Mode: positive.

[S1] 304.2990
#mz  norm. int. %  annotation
81.0700  1.8  C6H9+
91.0543  4.3  C7H7+
95.0856  1.8  C7H11+
107.0855  1.1  C8H11+
109.1012  1.6  C8H13+
119.0858  1.5  C9H11+
133.1012  1.5  C10H13+
212.2371  2.0  C14H30N+ (loss of C7H8)
287.2002  2.0
304.2992  100.0  C21H38N+ precursor
Result: Ion formula C21H38N+; adduct and structure open. A better scan would help confirm this. (p = 0.96). tR 10.3 min.

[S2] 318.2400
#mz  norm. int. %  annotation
85.0649  2.0  C5H9O+
95.0856  1.9  C7H11+
109.1011  1.6  C8H13+
113.0597  1.4  C6H9O2+
213.1853  1.5  C13H25O2+
273.2206  1.8  C17H30NaO+ (loss of CH3NO)
277.1579  2.0
287.1636  4.3
301.2159  2.7
318.2409  100.0  C18H33NNaO2+ precursor
Result: Ion formula C18H33NNaO2+; adduct and structure open. Another ion of the same compound would help confirm this. (p = 0.98). tR 10.3 min.

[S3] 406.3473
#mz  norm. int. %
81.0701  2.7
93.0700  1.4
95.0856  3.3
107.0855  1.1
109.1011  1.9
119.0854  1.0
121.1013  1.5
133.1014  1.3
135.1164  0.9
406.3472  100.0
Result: Fragments with one fitting formula: 135.1164 C10H15+, 133.1014 C10H13+, 121.1013 C9H13+, 119.0854 C9H11+, 109.1011 C8H13+, 107.0855 C8H11+, 95.0856 C7H11+, 93.0700 C7H9+, 81.0701 C6H9+. Tentative formulas, best first: C29H44N+ (score 0.44, explains 75%). tR 10.3 min.

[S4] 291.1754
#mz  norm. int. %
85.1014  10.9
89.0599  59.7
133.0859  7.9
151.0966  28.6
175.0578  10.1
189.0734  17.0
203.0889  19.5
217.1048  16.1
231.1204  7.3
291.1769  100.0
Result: Fragments with one fitting formula: 89.0599 C4H9O2+, 85.1014 C6H13+. tR 10.3 min.

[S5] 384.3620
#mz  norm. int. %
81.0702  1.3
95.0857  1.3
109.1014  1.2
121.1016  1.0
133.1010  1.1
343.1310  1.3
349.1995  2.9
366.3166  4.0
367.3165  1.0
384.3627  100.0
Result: Fragments with one fitting formula: 133.1010 C10H13+, 121.1016 C9H13+, 109.1014 C8H13+, 95.0857 C7H11+, 81.0702 C6H9+. tR 10.3 min.

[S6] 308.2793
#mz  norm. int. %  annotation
85.1013  21.2  C6H13+
89.0598  100.0
90.0631  5.6
95.0856  4.1  C7H11+
107.0704  6.0  C4H11O3+
133.0859  20.8
151.0966  99.1  C6H15O4+
152.1000  9.0
291.2555  7.2
Result: Tentatively 2-[2-(2-decoxyethoxy)ethoxy]ethanol, CCCCCCCCCCOCCOCCOCCO or a related isomer (C16H34O4, [M+NH4]+). (p = 0.54). tR 10.3 min.
Structure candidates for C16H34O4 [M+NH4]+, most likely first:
  54% 2-[2-(2-decoxyethoxy)ethoxy]ethanol, CCCCCCCCCCOCCOCCOCCO
  11% 2-[2-[2-(8-methylnonoxy)ethoxy]ethoxy]ethanol, CC(C)CCCCCCCOCCOCCOCCO
  35% not listed

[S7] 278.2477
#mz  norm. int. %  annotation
81.0701  96.5  C6H9+
95.0856  99.4  C7H11+
109.1013  56.7  C8H13+
121.1012  42.8  C9H13+
143.1067  81.4
145.1013  37.6  C11H13+
163.0578  46.5
177.0735  42.6
247.1692  100.0
261.2211  65.4  C18H29O+ (loss of NH3)
Result: Ion formula C18H32NO+; adduct and structure open. A better scan would help confirm this. (p = 0.94). tR 10.3 min.

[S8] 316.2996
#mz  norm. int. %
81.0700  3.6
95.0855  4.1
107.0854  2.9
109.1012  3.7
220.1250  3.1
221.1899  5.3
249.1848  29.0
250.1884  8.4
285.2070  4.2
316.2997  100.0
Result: Best ion formula, uncertain: C22H38N+. Possibly formed in the source. tR 10.3 min.

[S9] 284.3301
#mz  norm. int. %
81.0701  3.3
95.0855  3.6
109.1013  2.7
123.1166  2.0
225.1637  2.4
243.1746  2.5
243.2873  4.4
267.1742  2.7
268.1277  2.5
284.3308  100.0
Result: Best ion formula, uncertain: C19H42N+. tR 10.3 min.

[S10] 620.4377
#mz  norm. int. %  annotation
87.0442  22.4  C4H7O2+
89.0598  100.0  C4H9O2+
121.0648  28.9  C8H9O+
133.0859  72.4  C6H13O3+
147.0807  18.8  C10H11O+
165.0910  23.4  C10H13O2+
177.1121  24.4  C8H17O4+
233.1899  24.9  C16H25O+
277.2159  46.3  C18H29O2+
603.4172  17.0
Result: Tentatively Igepal CA, CC(C)(C)CC(C)(C)c1ccc(OCCOCCOCCOCCOCCOCCOCCOCCOCCO)cc1 (C32H58O10, [M+NH4]+). (p = 0.54). tR 10.4 min.
Structure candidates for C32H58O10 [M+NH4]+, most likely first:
  54% Igepal CA, CC(C)(C)CC(C)(C)c1ccc(OCCOCCOCCOCCOCCOCCOCCOCCOCCO)cc1
  13% CCCCCCCCc1ccc(OCCOCCOCCOCCOCCOCCOCCOCCOCCO)cc1
  33% not listed

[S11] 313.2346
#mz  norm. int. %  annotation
81.0701  4.0  C6H9+
95.0856  5.1  C7H11+
107.0857  2.8  C8H11+
109.0650  2.4  C7H9O+
109.1013  4.0  C8H13+
121.1012  2.6  C9H13+
123.1167  2.5  C9H15+
263.1997  3.4
296.3303  4.3
313.2355  100.0  C16H34NaO4+ precursor
Result: Ion C16H34NaO4+, likely [M+Na]+ of C16H34O4; structure open. Another ion of the same compound would help confirm this. (p = 0.89). tR 10.4 min.

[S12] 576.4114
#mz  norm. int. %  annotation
87.0442  18.0  C4H7O2+
89.0598  100.0  C4H9O2+
121.0648  31.4  C8H9O+
133.0859  77.4  C6H13O3+
165.0911  24.3  C10H13O2+
177.1125  26.4  C8H17O4+
233.1900  31.0  C16H25O+
277.2159  48.1  C18H29O2+
447.2586  15.5  C22H39O9+
559.3845  21.5  C30H55O9+ (loss of NH3)
Result: Tentatively Anapoe-X-114, CC(C)(C)CC(C)(C)c1ccc(OCCOCCOCCOCCOCCOCCOCCOCCO)cc1 (C30H54O9, [M+NH4]+). (p = 0.52). tR 10.4 min.
Structure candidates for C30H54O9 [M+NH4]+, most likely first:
  52% Anapoe-X-114, CC(C)(C)CC(C)(C)c1ccc(OCCOCCOCCOCCOCCOCCOCCOCCO)cc1
  11% CCCCCCCCc1ccc(OCCOCCOCCOCCOCCOCCOCCOCCO)cc1
  37% not listed

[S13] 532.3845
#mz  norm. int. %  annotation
89.0598  100.0
121.0648  42.2  C8H9O+
133.0859  75.0
165.0911  34.7  C10H13O2+
177.1124  23.5
209.1173  14.8  C12H17O3+
233.1900  29.2  C16H25O+ (*CCOc1ccc(C(C)(C)CC(C)(C)C)cc1)
277.2159  45.1  C18H29O2+ (*CCOCCOc1ccc(C(C)(C)CC(C)(C)C)cc1)
403.2330  31.5  C20H35O8+ (*c1ccc(OCCOCCOCCOCCOCCOCCOCCO)cc1)
515.3578  29.3  C28H51O8+ (loss of NH3)
Result: Likely CC(C)(C)CC(C)(C)c1ccc(OCCOCCOCCOCCOCCOCCOCCO)cc1 (C28H50O8, [M+NH4]+). (p = 0.75). tR 10.4 min.
Structure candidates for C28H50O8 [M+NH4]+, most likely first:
  75% CC(C)(C)CC(C)(C)c1ccc(OCCOCCOCCOCCOCCOCCOCCO)cc1
  25% not listed

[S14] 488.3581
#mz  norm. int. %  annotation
89.0598  100.0
121.0648  56.6  C8H9O+
133.0859  70.2
165.0911  46.8  C10H13O2+
177.1124  21.6
209.1173  17.5  C12H17O3+
233.1901  26.3  C16H25O+ (*CCOc1ccc(C(C)(C)CC(C)(C)C)cc1)
277.2159  36.5
359.2067  66.0  C18H31O7+ (*c1ccc(OCCOCCOCCOCCOCCOCCO)cc1)
471.3318  32.0  C26H47O7+ (loss of NH3)
Result: Likely CC(C)(C)CC(C)(C)c1ccc(OCCOCCOCCOCCOCCOCCO)cc1 (C26H46O7, [M+NH4]+). (p = 0.77). tR 10.4 min.
Structure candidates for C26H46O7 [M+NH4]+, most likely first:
  77% CC(C)(C)CC(C)(C)c1ccc(OCCOCCOCCOCCOCCOCCO)cc1
  23% not listed

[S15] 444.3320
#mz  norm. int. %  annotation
89.0598  74.5
121.0648  64.3  C8H9O+
133.0859  54.2
165.0911  44.9  C10H13O2+
209.1172  18.3  C12H17O3+
233.1902  16.0  C16H25O+ (*CCOc1ccc(C(C)(C)CC(C)(C)C)cc1)
277.2159  16.6
315.1801  100.0  C16H27O6+ (*c1ccc(OCCOCCOCCOCCOCCO)cc1)
316.1836  21.9
427.3059  25.4  C24H43O6+ (loss of NH3)
Result: Likely CC(C)(C)CC(C)(C)c1ccc(OCCOCCOCCOCCOCCO)cc1 (C24H42O6, [M+NH4]+). Likely class: Benzene and substituted derivatives. (p = 0.75). tR 10.4 min.
Structure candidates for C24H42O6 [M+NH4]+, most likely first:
  75% CC(C)(C)CC(C)(C)c1ccc(OCCOCCOCCOCCOCCO)cc1
  25% not listed

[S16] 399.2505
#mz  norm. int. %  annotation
83.0857  15.0  C6H11+
89.0598  38.2  C4H9O2+
101.0961  21.0  C6H13O+
121.0648  51.1  C8H9O+
133.0859  20.3  C6H13O3+
165.0911  35.9  C10H13O2+
199.0729  59.5  C6H16O5P+
209.1172  11.1  C12H17O3+
271.1537  100.0
299.1611  19.8  C12H28O6P+
Result: Best ion formula, uncertain: C18H40O7P+. (p = 0.74). tR 10.4 min.

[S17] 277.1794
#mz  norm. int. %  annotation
179.1067  9.8  C11H15O2+ (loss of C6H10O)
235.1693  100.0  C15H23O2+ (loss of C2H2O)
236.1726  21.1
277.1794  97.9  C17H25O3+ precursor
Result: Ion C17H25O3+, likely [M+H]+ of C17H24O3; structure open. (p = 0.73). tR 10.4 min.
Structure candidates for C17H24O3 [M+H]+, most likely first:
  9% (3,6-ditert-butyl-2-formylphenyl) acetate, CC(=O)Oc1c(C(C)(C)C)ccc(C(C)(C)C)c1C=O
  4% (2,6-ditert-butyl-4-formylphenyl) acetate, CC(=O)Oc1c(C(C)(C)C)cc(C=O)cc1C(C)(C)C
  3% CC(=O)OC=C1C=C(C(C)(C)C)C(=O)C(C(C)(C)C)=C1
  84% not listed

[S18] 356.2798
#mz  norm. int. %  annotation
89.0598  26.1
93.0700  6.6  C7H9+
121.0648  54.6  C8H9O+
122.0681  5.8
133.0859  17.2
139.0754  6.6  C8H11O2+
165.0911  47.2  C10H13O2+
227.1280  100.0  C12H19O4+
228.1314  17.3
320.2559  9.9
Result: Tentatively CC(C)(C)CC(C)(C)c1ccc(OCCOCCOCCO)cc1 (C20H34O4, [M+NH4]+). (p = 0.62). tR 10.4 min.
Structure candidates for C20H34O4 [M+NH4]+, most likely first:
  62% CC(C)(C)CC(C)(C)c1ccc(OCCOCCOCCO)cc1
  6% CCCCCC(C)(C)c1ccc(OCCOCCOCCO)cc1
  32% not listed

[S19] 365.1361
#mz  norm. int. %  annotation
85.1014  1.7  C6H13+
89.0598  3.4
95.0856  1.3  C7H11+
133.0860  1.6
143.1068  1.6  C8H15O2+
195.1227  2.2
243.0992  3.3  C13H16NaO3+
325.1575  4.8
349.2946  1.7
365.1363  100.0  C20H22NaO5+ precursor
Result: Best ion formula, uncertain: C20H22NaO5+. (p = 0.53). tR 10.4 min.

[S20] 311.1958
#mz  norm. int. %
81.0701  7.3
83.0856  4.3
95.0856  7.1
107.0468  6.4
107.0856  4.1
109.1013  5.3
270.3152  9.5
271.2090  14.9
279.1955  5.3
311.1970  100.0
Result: Fragments with one fitting formula: 109.1013 C8H13+, 107.0856 C8H11+, 95.0856 C7H11+, 83.0856 C6H11+, 81.0701 C6H9+. tR 10.5 min.

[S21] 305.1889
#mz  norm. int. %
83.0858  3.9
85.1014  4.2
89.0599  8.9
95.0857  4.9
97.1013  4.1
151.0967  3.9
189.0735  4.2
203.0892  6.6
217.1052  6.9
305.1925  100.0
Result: Fragments with one fitting formula: 97.1013 C7H13+, 95.0857 C7H11+, 89.0599 C4H9O2+, 85.1014 C6H13+, 83.0858 C6H11+. tR 10.5 min.

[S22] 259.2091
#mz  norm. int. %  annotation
77.0059  10.2  C2H5OS+
81.0701  4.9  C6H9+
83.0857  17.0  C6H11+
85.1014  5.7  C6H13+
91.0213  5.5  C3H7OS+
95.0856  5.9  C7H11+
97.1012  13.1  C7H13+
129.0183  24.7
169.1042  7.9
259.2086  100.0  C15H31OS+ precursor
Result: Ion C15H31OS+, likely [M+H]+ of C15H30OS; structure open. A better scan would help confirm this. (p = 0.77). tR 10.5 min.

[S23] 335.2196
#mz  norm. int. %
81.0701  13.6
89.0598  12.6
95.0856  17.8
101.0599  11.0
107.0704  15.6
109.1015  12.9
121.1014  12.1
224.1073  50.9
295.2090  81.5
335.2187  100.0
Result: Fragments with one fitting formula: 121.1014 C9H13+, 109.1015 C8H13+, 107.0704 C4H11O3+, 101.0599 C5H9O2+, 95.0856 C7H11+, 89.0598 C4H9O2+, 81.0701 C6H9+. tR 10.5 min.

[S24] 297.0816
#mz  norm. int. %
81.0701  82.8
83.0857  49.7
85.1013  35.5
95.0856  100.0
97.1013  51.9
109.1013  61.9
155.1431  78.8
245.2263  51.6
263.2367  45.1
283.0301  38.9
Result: Fragments with one fitting formula: 95.0856 C7H11+, 85.1013 C6H13+, 83.0857 C6H11+, 81.0701 C6H9+. tR 10.5 min.

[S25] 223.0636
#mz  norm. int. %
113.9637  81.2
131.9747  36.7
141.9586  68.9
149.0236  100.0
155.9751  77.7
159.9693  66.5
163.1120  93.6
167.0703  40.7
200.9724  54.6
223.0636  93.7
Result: Likely inorganic or metal-containing ion. A better scan would help confirm this. (p = 0.78). tR 10.5 min.

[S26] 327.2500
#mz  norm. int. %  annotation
81.0702  2.1  C6H9+
83.0857  1.6  C6H11+
95.0159  1.4
95.0856  2.5  C7H11+
98.9843  1.8
107.0856  1.2  C8H11+
109.1014  2.3  C8H13+
121.1009  1.2  C9H13+
210.1854  3.9
327.2508  100.0  C17H36NaO4+ precursor
Result: Ion formula C17H36NaO4+; adduct and structure open. Another ion of the same compound would help confirm this. (p = 0.95). tR 10.5 min.

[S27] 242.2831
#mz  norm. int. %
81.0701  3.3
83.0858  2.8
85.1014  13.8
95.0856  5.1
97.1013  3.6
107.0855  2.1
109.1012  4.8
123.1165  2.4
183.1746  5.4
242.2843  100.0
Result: Ion formula C16H36N+; adduct and structure open. tR 10.5 min.

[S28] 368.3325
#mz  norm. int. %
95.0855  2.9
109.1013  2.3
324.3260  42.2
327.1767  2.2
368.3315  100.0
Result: Fragments with one fitting formula: 109.1013 C8H13+, 95.0855 C7H11+. tR 10.5 min.

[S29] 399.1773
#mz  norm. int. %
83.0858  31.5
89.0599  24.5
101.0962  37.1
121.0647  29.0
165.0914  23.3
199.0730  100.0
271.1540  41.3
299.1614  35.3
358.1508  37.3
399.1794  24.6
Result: Fragments with one fitting formula: 89.0599 C4H9O2+, 83.0858 C6H11+. tR 10.5 min.

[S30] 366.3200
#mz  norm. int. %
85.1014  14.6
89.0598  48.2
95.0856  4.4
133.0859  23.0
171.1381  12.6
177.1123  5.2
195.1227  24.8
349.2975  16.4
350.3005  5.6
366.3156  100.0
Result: Fragments with one fitting formula: 95.0856 C7H11+, 89.0598 C4H9O2+, 85.1014 C6H13+. tR 10.5 min.

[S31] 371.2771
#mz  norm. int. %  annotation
81.0701  5.0  C6H9+
91.0578  6.5
95.0857  6.7  C7H11+
107.0856  2.8  C8H11+
109.1014  5.0  C8H13+
285.0096  4.4
330.1945  3.6
331.2103  8.3
354.3196  3.8
371.2770  100.0  C19H40NaO5+ precursor
Result: Ion formula C19H40NaO5+; adduct and structure open. Another ion of the same compound would help confirm this. (p = 0.97). tR 10.6 min.

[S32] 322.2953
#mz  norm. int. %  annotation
81.0702  7.1  C6H9+
85.1014  27.6  C6H13+
89.0599  100.0
95.0855  9.2  C7H11+
109.1012  7.4  C8H13+
117.0547  16.8  C5H9O3+
133.0860  24.8
151.0967  84.5  C6H15O4+
281.1908  7.6
305.2715  15.4
Result: Tentatively 2-[2-(2-undecoxyethoxy)ethoxy]ethanol, CCCCCCCCCCCOCCOCCOCCO or a related isomer (C17H36O4, [M+NH4]+). (p = 0.65). tR 10.6 min.
Structure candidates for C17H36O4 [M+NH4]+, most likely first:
  65% 2-[2-(2-undecoxyethoxy)ethoxy]ethanol, CCCCCCCCCCCOCCOCCOCCO
  7% 2-[2-[2-(9-methyldecoxy)ethoxy]ethoxy]ethanol, CC(C)CCCCCCCCOCCOCCOCCO
  28% not listed

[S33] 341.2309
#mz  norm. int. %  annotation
81.0701  2.1  C6H9+
83.0857  1.4  C6H11+
95.0856  2.5  C7H11+
107.0857  1.5  C8H11+
109.1012  1.9  C8H13+
133.1012  1.4  C10H13+
135.1166  1.5  C10H15+
301.1404  6.2
301.2112  2.4
341.2297  100.0  C17H34NaO5+ precursor
Result: Ion C17H34NaO5+, likely [M+Na]+ of C17H34O5; structure open. Another ion of the same compound would help confirm this. (p = 0.81). tR 10.6 min.

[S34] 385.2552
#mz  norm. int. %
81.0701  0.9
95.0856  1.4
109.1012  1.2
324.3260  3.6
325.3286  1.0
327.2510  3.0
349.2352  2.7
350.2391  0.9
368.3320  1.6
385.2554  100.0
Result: Neutral losses: 2 H2O to 349.2352. Fragments with one fitting formula: 109.1012 C8H13+, 95.0856 C7H11+, 81.0701 C6H9+. tR 10.6 min.

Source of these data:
Source given for the study: environmental samples
Mass spectrometer: Q Exactive
Preparation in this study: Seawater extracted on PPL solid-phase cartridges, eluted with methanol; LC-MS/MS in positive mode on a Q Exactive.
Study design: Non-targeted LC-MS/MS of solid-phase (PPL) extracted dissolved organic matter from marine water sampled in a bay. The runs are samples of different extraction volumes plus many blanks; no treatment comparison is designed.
Sample: material: seawater dissolved organic matter; extract: PPL solid-phase extraction; method: positive mode
Study: Marine DOM Hawaii K-Bay Survey
